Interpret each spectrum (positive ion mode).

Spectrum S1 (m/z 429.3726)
+++ over 25%: 429.3716 [precursor] | ++ 5 to 25%: 57.0706 [C4H9+]	67.0549 [C5H7+]	69.0704 [C5H9+]	71.0861 [C5H11+]	81.0704 [C6H9+]	83.0858 [C6H11+]	93.0701 [C7H9+]	95.0858 [C7H11+]	97.1014 [C7H13+]	105.0703 [C8H9+]	107.0857 [C8H11+]	109.1012 [C8H13+]	131.0856 [C10H11+]	157.1005	159.1167 [C12H15+]	175.1114 [C12H15O+]	411.3606
What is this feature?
Likely formula C29H48O2 ([M+H]+, ion C29H49O2+). Class: Steroids and steroid derivatives. Estimated probability 0.96. RT 559 s.
Chance of each structure for C29H48O2 [M+H]+: 0.46 CCC(CCC(C)C1CCC2C3C(=O)C=C4CC(O)CCC4(C)C3CCC12C)C(C)C; 0.08 Stigmastane-3,6-dione, CCC(CCC(C)C1CCC2C3CC(=O)C4CC(=O)CCC4(C)C3CCC12C)C(C)C; 0.04 CCC(CCC(C)C1CCC2C3C(C=O)=C4CC(O)CCC4(C)C3CCC12C)C(C)C; 0.03 CCC(CCC(C)C1CCC2C3C(=O)C(=O)C4CCCCC4(C)C3CCC12C)C(C)C; 0.39 none of these

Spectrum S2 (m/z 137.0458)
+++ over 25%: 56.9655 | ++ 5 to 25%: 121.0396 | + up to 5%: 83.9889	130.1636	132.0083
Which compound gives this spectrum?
Best ion formula, uncertain: C5H5N4O+. Much of the strong signal is not assigned to this ion. RT 490 s.

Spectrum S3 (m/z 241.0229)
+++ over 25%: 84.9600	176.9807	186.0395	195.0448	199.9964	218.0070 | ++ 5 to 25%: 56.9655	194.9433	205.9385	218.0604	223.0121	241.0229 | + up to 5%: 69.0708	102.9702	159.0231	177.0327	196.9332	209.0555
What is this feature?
Probably not a sample metabolite as such: calcium adduct ion, CaC6H12NO5Na+. Estimated probability 0.55. RT 294 s.

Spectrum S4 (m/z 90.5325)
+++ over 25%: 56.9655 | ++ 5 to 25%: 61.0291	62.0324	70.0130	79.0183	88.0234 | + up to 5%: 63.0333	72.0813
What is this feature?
No confident formula. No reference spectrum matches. RT 34 s.

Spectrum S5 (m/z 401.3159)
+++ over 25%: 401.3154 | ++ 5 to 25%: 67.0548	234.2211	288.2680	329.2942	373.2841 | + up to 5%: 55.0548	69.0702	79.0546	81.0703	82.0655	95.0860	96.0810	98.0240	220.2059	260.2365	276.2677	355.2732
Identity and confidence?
Mass differences fit C2H4 to 373.2841. Low-mass fragments fit 98.0240 C4H4NO2+, 96.0810 C6H10N+, 95.0860 C7H11+, 82.0655 C5H8N+, 81.0703 C6H9+, 79.0546 C6H7+, 69.0702 C5H9+, 67.0548 C5H7+, 55.0548 C4H7+. Tentative formulas, best first: C25H41N2O2+, score 0.47. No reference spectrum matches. RT 366 s.

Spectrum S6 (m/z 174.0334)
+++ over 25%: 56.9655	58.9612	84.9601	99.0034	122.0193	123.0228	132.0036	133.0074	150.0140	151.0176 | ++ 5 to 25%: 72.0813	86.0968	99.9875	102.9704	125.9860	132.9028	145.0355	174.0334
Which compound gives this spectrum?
No confident formula. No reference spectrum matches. RT 214 s.

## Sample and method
MS platform: Q Exactive Plus
Setting: city: McLoud
Method: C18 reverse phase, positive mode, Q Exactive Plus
State: OK
Extract: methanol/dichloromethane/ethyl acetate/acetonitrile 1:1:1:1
Material: backyard soil
Study: Universtiy of Oklahoma USA soils 2019
